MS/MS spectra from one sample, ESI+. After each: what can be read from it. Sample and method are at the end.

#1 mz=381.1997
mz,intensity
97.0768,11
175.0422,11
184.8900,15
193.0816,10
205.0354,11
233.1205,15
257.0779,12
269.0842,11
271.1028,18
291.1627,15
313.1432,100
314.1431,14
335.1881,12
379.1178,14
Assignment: Formula: undetermined. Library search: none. It comes off at 712 s.

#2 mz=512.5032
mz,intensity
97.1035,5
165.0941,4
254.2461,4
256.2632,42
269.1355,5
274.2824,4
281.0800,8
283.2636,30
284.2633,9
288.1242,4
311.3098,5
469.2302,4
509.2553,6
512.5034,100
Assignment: Composition C32H66NO3+; not identified further. A better scan would help confirm this. Confidence 0.91. It comes off at 709 s.
Peak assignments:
256.2632 = C16H34NO+
283.2636 = C18H35O2+
512.5034 = C32H66NO3+ (precursor)

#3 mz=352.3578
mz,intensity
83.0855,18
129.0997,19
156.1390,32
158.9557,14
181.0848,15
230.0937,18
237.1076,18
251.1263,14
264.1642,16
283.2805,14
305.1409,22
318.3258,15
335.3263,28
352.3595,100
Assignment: Ion formula probably C23H46NO+. Some main peaks are unassigned, so the spectrum may be mixed. It comes off at 704 s.

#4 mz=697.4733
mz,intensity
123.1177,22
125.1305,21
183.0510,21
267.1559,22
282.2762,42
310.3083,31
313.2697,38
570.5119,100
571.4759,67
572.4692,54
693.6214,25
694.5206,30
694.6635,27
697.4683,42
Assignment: Formula: undetermined. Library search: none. It comes off at 702 s.

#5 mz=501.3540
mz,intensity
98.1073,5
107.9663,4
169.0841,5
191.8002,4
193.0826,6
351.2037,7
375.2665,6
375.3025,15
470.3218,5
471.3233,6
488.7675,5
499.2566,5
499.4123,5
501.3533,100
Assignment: Ion formula probably C29H50NaO5+. This ion alone may not settle the call. It comes off at 697 s.

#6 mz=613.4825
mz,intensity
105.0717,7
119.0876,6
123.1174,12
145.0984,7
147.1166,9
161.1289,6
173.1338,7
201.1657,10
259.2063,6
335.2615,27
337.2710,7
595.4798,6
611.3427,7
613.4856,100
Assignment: Composition C39H65O5+; not identified further. A better scan would help confirm this. It comes off at 713 s.

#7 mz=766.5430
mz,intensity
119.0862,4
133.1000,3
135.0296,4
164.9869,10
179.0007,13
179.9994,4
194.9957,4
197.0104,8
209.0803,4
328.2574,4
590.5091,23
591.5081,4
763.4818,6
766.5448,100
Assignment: Ion formula probably C41H77NNaO10+. This ion alone may not settle the call. It comes off at 701 s.

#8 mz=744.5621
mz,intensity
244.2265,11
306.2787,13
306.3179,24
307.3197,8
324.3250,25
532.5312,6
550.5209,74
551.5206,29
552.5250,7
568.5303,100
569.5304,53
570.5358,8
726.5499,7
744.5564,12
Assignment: C41H78NO10+; most likely C41H77NO10 as [M+H]+. No structure assigned. Likely class: Sphingolipids. Confidence 0.87. It comes off at 700 s.
Peak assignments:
244.2265 = C14H30NO2+
306.2787 = C20H36NO+
550.5209 = C35H68NO3+
551.5206 = C39H67O+
568.5303 = C35H70NO4+
569.5304 = C39H69O2+
726.5499 = C41H76NO9+
744.5564 = C41H78NO10+ (precursor)
Chance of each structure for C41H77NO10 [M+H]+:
CCCCCCCCCCCCC(O)C(=O)NC(COC1OC(C(=O)O)C(O)C(O)C1O)C(O)CCCCCCCCCC1CC1CCCCCC 0.30
CCCCCCCCCCCCC(O)C(=O)NC(COC1OC(C(=O)O)C(O)C(O)C1O)C(O)CCCCCCCCCC1(CCCCCC)CC1 0.04
none of these 0.66

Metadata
Organism or sample type: Citrus sinensis
MS platform: maXis 4G
Preparation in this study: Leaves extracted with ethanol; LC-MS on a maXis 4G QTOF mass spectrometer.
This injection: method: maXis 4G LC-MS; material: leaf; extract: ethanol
Study: UCR citrus survivor study orchard samples 2018
